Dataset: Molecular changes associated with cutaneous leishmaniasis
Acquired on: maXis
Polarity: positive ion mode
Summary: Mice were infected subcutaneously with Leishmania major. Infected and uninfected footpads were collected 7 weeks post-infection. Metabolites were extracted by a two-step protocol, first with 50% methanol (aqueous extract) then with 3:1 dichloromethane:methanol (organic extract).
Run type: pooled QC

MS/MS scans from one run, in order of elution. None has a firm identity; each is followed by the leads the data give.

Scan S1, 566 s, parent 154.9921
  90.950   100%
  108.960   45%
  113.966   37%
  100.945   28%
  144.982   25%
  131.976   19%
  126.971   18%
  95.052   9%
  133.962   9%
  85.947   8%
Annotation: Reads as inorganic or metal-containing ion. (p = 0.80)

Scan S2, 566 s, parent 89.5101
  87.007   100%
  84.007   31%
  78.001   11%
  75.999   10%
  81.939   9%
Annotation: Unassigned.

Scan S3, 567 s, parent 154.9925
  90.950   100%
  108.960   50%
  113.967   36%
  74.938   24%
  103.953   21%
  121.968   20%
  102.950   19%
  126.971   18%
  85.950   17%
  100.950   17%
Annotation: Reads as inorganic or metal-containing ion. This scan alone may not settle the call. (p = 0.78)

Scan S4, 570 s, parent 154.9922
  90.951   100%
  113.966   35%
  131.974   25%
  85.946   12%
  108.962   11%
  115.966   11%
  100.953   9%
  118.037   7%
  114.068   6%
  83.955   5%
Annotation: Reads as inorganic or metal-containing ion. (p = 0.80)

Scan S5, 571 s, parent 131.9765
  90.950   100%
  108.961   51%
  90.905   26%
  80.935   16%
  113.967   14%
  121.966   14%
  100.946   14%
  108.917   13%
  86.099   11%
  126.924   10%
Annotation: Reads as inorganic or metal-containing ion. (p = 0.80)

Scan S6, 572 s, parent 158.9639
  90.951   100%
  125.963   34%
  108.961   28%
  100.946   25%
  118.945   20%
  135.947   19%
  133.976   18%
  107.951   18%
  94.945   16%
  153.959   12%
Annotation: Reads as inorganic or metal-containing ion. (p = 0.80)

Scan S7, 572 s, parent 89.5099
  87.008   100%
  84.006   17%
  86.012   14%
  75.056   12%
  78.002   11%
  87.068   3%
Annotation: Unknown.

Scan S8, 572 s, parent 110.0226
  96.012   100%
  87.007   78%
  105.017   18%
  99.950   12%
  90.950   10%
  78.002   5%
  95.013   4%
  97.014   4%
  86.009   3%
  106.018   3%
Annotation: Unassigned.
